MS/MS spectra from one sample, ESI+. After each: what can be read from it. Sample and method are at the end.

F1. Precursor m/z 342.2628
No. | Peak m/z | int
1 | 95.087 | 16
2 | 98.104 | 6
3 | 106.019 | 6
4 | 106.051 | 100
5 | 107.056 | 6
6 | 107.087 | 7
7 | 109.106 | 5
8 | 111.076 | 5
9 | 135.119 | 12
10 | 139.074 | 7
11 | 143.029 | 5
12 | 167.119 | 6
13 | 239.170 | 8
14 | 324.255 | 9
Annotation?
The ion is C19H36NO4+. A better scan would help confirm this. RT = 301 s

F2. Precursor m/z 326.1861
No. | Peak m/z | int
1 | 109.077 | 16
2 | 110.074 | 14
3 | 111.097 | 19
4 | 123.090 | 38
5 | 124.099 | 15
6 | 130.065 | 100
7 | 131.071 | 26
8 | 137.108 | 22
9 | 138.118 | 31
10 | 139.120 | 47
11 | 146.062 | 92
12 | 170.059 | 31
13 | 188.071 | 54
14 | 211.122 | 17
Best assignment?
Tentative composition C19H24N3O2+. RT = 216 s

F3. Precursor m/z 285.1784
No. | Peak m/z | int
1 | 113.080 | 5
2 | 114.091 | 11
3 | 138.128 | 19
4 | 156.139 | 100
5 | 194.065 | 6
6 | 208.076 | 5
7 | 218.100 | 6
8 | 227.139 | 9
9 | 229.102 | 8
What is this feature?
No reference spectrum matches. Ranked ion formulas (unconfirmed): C14H25N2O4+ (score 0.20, explains 63%). RT = 334 s

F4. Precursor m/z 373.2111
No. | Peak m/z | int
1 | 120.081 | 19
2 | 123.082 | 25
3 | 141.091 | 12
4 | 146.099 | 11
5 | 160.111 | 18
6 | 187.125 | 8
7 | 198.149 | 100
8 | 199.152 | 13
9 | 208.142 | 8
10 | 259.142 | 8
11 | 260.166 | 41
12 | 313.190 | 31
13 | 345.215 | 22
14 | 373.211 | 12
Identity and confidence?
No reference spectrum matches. Formula: undetermined. Mass differences fit C2H4O2 to 313.190. Low-mass fragments fit 123.082 C8H11O+. RT = 275 s

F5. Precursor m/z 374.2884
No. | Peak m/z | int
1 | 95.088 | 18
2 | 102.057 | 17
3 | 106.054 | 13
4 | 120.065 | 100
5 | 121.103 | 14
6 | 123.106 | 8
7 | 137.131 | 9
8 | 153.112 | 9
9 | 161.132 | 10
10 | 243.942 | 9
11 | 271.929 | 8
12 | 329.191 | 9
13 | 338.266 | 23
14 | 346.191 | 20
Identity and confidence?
Tentative composition C20H40NO5+. RT = 267 s

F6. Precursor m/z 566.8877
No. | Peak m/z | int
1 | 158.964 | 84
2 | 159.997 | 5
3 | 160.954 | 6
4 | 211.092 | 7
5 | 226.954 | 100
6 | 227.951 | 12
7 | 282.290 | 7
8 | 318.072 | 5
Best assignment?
Likely inorganic or metal-containing ion. RT = 735 s

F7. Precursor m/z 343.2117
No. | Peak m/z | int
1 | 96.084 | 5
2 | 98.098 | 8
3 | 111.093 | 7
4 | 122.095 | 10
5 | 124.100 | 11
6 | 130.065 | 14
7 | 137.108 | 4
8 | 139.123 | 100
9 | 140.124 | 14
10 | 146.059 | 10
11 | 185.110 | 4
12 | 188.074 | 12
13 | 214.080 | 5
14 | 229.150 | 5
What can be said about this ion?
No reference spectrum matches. Formula: undetermined. Low-mass fragments fit 111.093 C6H11N2+, 98.098 C6H12N+. RT = 203 s

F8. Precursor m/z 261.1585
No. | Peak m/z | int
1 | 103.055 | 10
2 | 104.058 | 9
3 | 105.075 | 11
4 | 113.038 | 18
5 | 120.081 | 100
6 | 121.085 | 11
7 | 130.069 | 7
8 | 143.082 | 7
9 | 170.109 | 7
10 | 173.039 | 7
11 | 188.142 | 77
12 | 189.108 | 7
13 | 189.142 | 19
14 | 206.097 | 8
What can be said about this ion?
Tentative composition C15H21N2O2+. RT = 223 s

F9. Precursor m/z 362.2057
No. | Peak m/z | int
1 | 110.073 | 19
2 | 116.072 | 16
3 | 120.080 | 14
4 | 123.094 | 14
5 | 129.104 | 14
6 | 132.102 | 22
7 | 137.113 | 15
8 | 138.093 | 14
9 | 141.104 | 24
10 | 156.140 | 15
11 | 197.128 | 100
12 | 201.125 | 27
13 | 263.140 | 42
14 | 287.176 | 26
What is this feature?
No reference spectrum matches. Formula: undetermined. Mass differences fit C2H5NO2 to 287.176. Low-mass fragments fit 156.140 C9H18NO+, 138.093 C8H12NO+, 129.104 C6H13N2O+. RT = 174 s

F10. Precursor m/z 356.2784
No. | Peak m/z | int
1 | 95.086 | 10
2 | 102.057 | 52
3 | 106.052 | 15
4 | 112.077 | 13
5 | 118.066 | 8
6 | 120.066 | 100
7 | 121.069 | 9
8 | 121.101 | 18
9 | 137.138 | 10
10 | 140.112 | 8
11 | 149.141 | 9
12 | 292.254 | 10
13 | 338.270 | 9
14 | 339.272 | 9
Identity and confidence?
Likely formula C20H37NO4 ([M+H]+, ion C20H38NO4+). Likely class: Carboxylic acids and derivatives. RT = 309 s

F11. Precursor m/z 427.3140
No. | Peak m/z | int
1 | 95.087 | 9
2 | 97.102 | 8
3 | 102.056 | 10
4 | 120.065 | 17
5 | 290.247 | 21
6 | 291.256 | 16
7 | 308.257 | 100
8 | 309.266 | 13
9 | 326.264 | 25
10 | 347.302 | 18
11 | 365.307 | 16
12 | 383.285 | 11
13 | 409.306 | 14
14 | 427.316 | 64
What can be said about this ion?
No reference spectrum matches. Ranked ion formulas (unconfirmed): C23H43N2O5+ (score 0.34, explains 71%). Mass differences fit H2O to 409.306. Low-mass fragments fit 120.065 C4H10NO3+, 102.056 C4H8NO2+, 95.087 C7H11+. RT = 305 s

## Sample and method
Species: Bacillus subtilis
Acquired on: maXis
Run details: strain: EA-CB0015; genotype: morphotype S
Project: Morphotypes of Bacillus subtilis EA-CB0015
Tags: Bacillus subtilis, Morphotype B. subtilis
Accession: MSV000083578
